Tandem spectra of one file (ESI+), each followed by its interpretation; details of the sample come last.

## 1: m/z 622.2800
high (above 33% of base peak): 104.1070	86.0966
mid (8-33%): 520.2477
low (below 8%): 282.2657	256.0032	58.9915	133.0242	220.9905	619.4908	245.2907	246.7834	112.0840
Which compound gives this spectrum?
Fragments with one fitting formula: 104.1070 C5H14NO+, 86.0966 C5H12N+. Often a marker: 104.1070 (choline), 86.0966 (leucine or isoleucine immonium); isomers are possible. It comes off at 6.4 min.

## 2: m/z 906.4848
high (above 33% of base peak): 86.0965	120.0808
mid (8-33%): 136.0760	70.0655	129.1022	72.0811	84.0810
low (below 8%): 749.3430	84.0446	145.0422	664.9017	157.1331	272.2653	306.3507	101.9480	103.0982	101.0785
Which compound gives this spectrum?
Fragments with one fitting formula: 136.0760 C8H10NO+, 129.1022 C6H13N2O+, 120.0808 C8H10N+, 86.0965 C5H12N+, 84.0810 C5H10N+, 84.0446 C4H6NO+, 72.0811 C4H10N+, 70.0655 C4H8N+. Often a marker: 136.0760 (tyrosine immonium), 120.0808 (phenylalanine immonium), 86.0965 (leucine or isoleucine immonium); isomers are possible. It comes off at 6.5 min.

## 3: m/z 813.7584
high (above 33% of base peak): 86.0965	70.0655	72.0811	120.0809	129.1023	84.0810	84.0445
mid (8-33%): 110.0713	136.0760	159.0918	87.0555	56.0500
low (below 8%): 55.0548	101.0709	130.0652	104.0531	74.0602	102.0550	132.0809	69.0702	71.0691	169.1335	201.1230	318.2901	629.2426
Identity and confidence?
Fragments with one fitting formula: 159.0918 C10H11N2+, 136.0760 C8H10NO+, 130.0652 C9H8N+, 129.1023 C6H13N2O+, 120.0809 C8H10N+, 110.0713 C5H8N3+, 102.0550 C4H8NO2+, 101.0709 C4H9N2O+, 87.0555 C3H7N2O+, 86.0965 C5H12N+, 84.0810 C5H10N+, 84.0445 C4H6NO+, 74.0602 C3H8NO+, 72.0811 C4H10N+, 70.0655 C4H8N+, 56.0500 C3H6N+, 55.0548 C4H7+. Often a marker: 136.0760 (tyrosine immonium), 120.0809 (phenylalanine immonium), 110.0713 (histidine immonium); isomers are possible. It comes off at 5.3 min.

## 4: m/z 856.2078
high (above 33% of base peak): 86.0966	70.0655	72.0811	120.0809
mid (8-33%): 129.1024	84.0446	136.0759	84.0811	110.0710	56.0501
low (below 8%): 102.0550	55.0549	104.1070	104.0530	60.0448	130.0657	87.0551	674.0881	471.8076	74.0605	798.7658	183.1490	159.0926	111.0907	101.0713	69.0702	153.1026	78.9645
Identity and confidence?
Fragments with one fitting formula: 136.0759 C8H10NO+, 129.1024 C6H13N2O+, 120.0809 C8H10N+, 110.0710 C5H8N3+, 104.1070 C5H14NO+, 102.0550 C4H8NO2+, 86.0966 C5H12N+, 84.0811 C5H10N+, 84.0446 C4H6NO+, 72.0811 C4H10N+, 70.0655 C4H8N+, 60.0448 C2H6NO+, 56.0501 C3H6N+, 55.0549 C4H7+. Often a marker: 136.0759 (tyrosine immonium), 120.0809 (phenylalanine immonium), 110.0710 (histidine immonium); isomers are possible. It comes off at 5.6 min.

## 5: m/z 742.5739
high (above 33% of base peak): 146.9820 [C2H5NaO4P+]	86.0966 [C5H12N+]	71.0859 [C5H11+]	57.0705 [C4H9+]	85.1013 [C6H13+]
mid (8-33%): 683.4954	184.0729	458.7127	537.5256 [C35H69O3+]
low (below 8%): 552.9662	57.0341 [C3H5O+]	523.3308	61.0268
Identity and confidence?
Ion C40H82NNaO7P+, likely [M+Na]+ of C40H82NO7P; structure open. Likely class: Glycerophospholipids. It comes off at 8.3 min.

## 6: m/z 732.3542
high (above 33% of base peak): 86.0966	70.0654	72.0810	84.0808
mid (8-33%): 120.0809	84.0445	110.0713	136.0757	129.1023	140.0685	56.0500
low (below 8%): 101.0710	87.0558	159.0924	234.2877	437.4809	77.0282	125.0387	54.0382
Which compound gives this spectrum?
Fragments with one fitting formula: 136.0757 C8H10NO+, 129.1023 C6H13N2O+, 120.0809 C8H10N+, 110.0713 C5H8N3+, 101.0710 C4H9N2O+, 87.0558 C3H7N2O+, 86.0966 C5H12N+, 84.0808 C5H10N+, 84.0445 C4H6NO+, 72.0810 C4H10N+, 70.0654 C4H8N+, 56.0500 C3H6N+. Often a marker: 136.0757 (tyrosine immonium), 120.0809 (phenylalanine immonium), 110.0713 (histidine immonium); isomers are possible. It comes off at 5.1 min.

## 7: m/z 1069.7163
high (above 33% of base peak): 104.1070 [C5H14NO+]
mid (8-33%): 546.3498	487.2814
low (below 8%): 798.3348	735.1666	474.1422	340.0118	275.3223	69.8780	216.8765	97.0604
Which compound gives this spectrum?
Likely the lipid PC O-18:0 (C26H54NO7P, [2M+Na]+). Another ion of the same compound would help confirm this. It comes off at 6.9 min.

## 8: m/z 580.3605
high (above 33% of base peak): 88.0393 [C3H6NO2+]	395.3522 [C25H47O3+ (C3H8NO6P lost)]	155.0106 [C3H8O5P+]	106.0500 [C3H8NO3+]
mid (8-33%): 95.0855 [C7H11+]	98.9842 [H4O4P+]	184.0739 [C5H15NO4P+]	321.3145 [C22H41O+]	81.0701 [C6H9+]	97.1014 [C7H13+]	60.0448 [C2H6NO+]	121.1013 [C9H13+]	408.3480 [C25H46NO3+ (C3H9O6P lost)]
low (below 8%): 83.0857 [C6H11+]	69.0704 [C5H9+]	90.9767	109.1014 [C8H13+]	396.3557	55.0549 [C4H7+]	365.4120	130.1527	207.9099	57.0706 [C4H9+]	168.1664	71.0859 [C5H11+]	67.0545 [C5H7+]	55.9083	70.0853
What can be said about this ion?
Tentatively the lipid LPS 22:1 (C28H54NO9P, [M+H]+). It comes off at 7.6 min.

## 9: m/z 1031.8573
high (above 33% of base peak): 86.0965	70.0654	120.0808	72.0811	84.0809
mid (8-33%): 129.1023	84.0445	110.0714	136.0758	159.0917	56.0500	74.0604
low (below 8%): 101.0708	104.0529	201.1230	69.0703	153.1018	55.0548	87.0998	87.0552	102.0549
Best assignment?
Fragments with one fitting formula: 159.0917 C10H11N2+, 136.0758 C8H10NO+, 129.1023 C6H13N2O+, 120.0808 C8H10N+, 110.0714 C5H8N3+, 101.0708 C4H9N2O+, 86.0965 C5H12N+, 84.0809 C5H10N+, 84.0445 C4H6NO+, 74.0604 C3H8NO+, 72.0811 C4H10N+, 70.0654 C4H8N+, 56.0500 C3H6N+. Often a marker: 136.0758 (tyrosine immonium), 120.0808 (phenylalanine immonium), 110.0714 (histidine immonium); isomers are possible. It comes off at 5.0 min.

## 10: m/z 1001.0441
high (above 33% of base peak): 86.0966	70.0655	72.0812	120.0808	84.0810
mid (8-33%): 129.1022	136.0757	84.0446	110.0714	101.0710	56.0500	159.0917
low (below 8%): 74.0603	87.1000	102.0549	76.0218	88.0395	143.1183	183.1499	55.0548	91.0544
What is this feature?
Fragments with one fitting formula: 159.0917 C10H11N2+, 136.0757 C8H10NO+, 129.1022 C6H13N2O+, 120.0808 C8H10N+, 110.0714 C5H8N3+, 102.0549 C4H8NO2+, 101.0710 C4H9N2O+, 86.0966 C5H12N+, 84.0810 C5H10N+, 84.0446 C4H6NO+, 74.0603 C3H8NO+, 72.0812 C4H10N+, 70.0655 C4H8N+, 56.0500 C3H6N+. Often a marker: 136.0757 (tyrosine immonium), 120.0808 (phenylalanine immonium), 110.0714 (histidine immonium); isomers are possible. It comes off at 5.1 min.

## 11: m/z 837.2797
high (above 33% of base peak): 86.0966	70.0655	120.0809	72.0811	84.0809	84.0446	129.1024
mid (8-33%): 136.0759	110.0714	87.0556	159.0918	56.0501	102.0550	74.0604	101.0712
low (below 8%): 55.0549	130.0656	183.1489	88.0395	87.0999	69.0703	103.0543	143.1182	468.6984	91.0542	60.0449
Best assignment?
Fragments with one fitting formula: 159.0918 C10H11N2+, 136.0759 C8H10NO+, 130.0656 C9H8N+, 129.1024 C6H13N2O+, 120.0809 C8H10N+, 110.0714 C5H8N3+, 102.0550 C4H8NO2+, 101.0712 C4H9N2O+, 87.0556 C3H7N2O+, 86.0966 C5H12N+, 84.0809 C5H10N+, 84.0446 C4H6NO+, 74.0604 C3H8NO+, 72.0811 C4H10N+, 70.0655 C4H8N+, 56.0501 C3H6N+. Often a marker: 136.0759 (tyrosine immonium), 120.0809 (phenylalanine immonium), 110.0714 (histidine immonium); isomers are possible. It comes off at 5.2 min.

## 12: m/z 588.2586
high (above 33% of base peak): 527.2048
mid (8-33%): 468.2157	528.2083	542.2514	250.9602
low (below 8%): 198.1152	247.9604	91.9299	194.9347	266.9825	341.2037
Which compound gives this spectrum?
Tentative formulas, best first: C26H42N3O10S+ 0.11. It comes off at 6.8 min.

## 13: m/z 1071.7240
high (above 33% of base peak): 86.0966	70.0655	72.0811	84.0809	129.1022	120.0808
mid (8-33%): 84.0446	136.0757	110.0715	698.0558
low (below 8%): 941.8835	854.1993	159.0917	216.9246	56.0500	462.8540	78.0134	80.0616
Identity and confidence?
Fragments with one fitting formula: 159.0917 C10H11N2+, 136.0757 C8H10NO+, 129.1022 C6H13N2O+, 120.0808 C8H10N+, 110.0715 C5H8N3+, 86.0966 C5H12N+, 84.0809 C5H10N+, 84.0446 C4H6NO+, 72.0811 C4H10N+, 70.0655 C4H8N+, 56.0500 C3H6N+. Often a marker: 120.0808 (phenylalanine immonium), 86.0966 (leucine or isoleucine immonium), 84.0809 (lysine or pipecolate immonium); isomers are possible. It comes off at 5.5 min.

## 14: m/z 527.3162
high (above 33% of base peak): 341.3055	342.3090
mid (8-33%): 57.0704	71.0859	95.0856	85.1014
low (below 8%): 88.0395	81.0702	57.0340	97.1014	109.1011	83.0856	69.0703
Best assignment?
Best ion formula, uncertain: C24H49NO9P+. The selected precursor is its M+1 isotope peak. It comes off at 6.6 min.

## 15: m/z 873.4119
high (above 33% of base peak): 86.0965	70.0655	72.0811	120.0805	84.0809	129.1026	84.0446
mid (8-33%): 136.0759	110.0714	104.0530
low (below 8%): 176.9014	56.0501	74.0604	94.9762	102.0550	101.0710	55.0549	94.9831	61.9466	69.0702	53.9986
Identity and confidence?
Fragments with one fitting formula: 136.0759 C8H10NO+, 129.1026 C6H13N2O+, 120.0805 C8H10N+, 110.0714 C5H8N3+, 102.0550 C4H8NO2+, 101.0710 C4H9N2O+, 86.0965 C5H12N+, 84.0809 C5H10N+, 84.0446 C4H6NO+, 74.0604 C3H8NO+, 72.0811 C4H10N+, 70.0655 C4H8N+, 56.0501 C3H6N+, 55.0549 C4H7+. Often a marker: 136.0759 (tyrosine immonium), 120.0805 (phenylalanine immonium), 110.0714 (histidine immonium); isomers are possible. It comes off at 5.6 min.
